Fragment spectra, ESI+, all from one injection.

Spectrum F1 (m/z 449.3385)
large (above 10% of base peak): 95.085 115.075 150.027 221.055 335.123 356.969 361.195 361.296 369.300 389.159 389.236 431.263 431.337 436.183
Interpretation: Ion formula probably C26H45N2O4+. This scan alone may not settle the call. It comes off at 32.1 min.

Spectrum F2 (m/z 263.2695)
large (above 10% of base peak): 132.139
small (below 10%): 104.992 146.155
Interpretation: Ion formula probably C14H35N2O2+. It comes off at 32.2 min.
Peak assignments: 132.139 C7H18NO+

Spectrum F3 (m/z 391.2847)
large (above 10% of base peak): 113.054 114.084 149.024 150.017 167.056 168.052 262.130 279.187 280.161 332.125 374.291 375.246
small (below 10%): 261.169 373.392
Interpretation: Ion formula probably C24H39O4+. Much of the strong signal is not assigned to this ion. It comes off at 32.2 min.

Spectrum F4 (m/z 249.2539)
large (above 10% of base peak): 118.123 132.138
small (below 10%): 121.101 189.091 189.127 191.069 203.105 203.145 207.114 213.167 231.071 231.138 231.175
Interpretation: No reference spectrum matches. No formula scored well. Low-mass fragments fit 132.138 C7H18NO+, 118.123 C6H16NO+. It comes off at 32.2 min.

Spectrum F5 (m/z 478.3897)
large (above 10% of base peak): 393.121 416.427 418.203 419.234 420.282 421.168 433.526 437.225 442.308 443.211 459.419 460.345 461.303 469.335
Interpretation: Ion formula probably C29H52NO4+. This scan alone may not settle the call. Much of the strong signal is not assigned to this ion. It comes off at 32.3 min.

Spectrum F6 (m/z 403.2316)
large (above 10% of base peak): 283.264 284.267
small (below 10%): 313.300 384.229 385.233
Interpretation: Ion formula probably C20H35O8+. This scan alone may not settle the call. It comes off at 32.4 min.

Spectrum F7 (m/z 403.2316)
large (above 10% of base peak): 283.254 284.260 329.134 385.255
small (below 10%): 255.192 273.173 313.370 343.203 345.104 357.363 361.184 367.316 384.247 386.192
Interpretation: Ion formula probably C20H35O8+. This scan alone may not settle the call. Much of the strong signal is not assigned to this ion. It comes off at 32.4 min.

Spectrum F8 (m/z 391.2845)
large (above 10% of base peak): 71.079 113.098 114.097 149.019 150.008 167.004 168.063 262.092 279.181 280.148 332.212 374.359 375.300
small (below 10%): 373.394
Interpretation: Ion formula probably C24H39O4+. Much of the strong signal is not assigned to this ion. It comes off at 32.5 min.

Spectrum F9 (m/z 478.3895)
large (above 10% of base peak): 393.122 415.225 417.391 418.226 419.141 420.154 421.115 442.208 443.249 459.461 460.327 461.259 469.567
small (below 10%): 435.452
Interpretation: Ion formula probably C29H52NO4+. This scan alone may not settle the call. Much of the strong signal is not assigned to this ion. It comes off at 32.5 min.

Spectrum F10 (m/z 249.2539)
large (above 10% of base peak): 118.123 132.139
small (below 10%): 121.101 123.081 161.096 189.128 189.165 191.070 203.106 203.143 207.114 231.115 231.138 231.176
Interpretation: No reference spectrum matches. No formula scored well. Low-mass fragments fit 132.139 C7H18NO+, 118.123 C6H16NO+. It comes off at 32.5 min.

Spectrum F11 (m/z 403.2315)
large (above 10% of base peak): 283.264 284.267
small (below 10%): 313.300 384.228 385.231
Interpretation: Ion formula probably C20H35O8+. This scan alone may not settle the call. It comes off at 32.5 min.

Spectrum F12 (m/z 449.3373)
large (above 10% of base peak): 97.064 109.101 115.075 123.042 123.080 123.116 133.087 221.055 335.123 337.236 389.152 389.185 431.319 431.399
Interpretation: Ion formula probably C26H45N2O4+. It comes off at 32.6 min.

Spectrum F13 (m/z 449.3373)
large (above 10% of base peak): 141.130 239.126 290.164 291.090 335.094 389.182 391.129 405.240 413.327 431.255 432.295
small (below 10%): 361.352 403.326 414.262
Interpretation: Ion formula probably C26H45N2O4+. This scan alone may not settle the call. Much of the strong signal is not assigned to this ion. It comes off at 32.6 min.

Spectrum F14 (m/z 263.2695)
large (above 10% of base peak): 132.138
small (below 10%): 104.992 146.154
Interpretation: Ion formula probably C14H35N2O2+. It comes off at 32.7 min.
Peak assignments: 132.138 C7H18NO+

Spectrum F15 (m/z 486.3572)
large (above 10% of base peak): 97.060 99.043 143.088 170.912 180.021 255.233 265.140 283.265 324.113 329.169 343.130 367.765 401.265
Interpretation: Ion formula probably C30H48NO4+. This scan alone may not settle the call. It comes off at 32.8 min.

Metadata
Species: Homo sapiens
Acquired on: LTQ Velos ETD
This injection: method: LC-MS/MS lipidomics positive mode; clinical group: reference population, no known metabolic disease; material: blood plasma
Data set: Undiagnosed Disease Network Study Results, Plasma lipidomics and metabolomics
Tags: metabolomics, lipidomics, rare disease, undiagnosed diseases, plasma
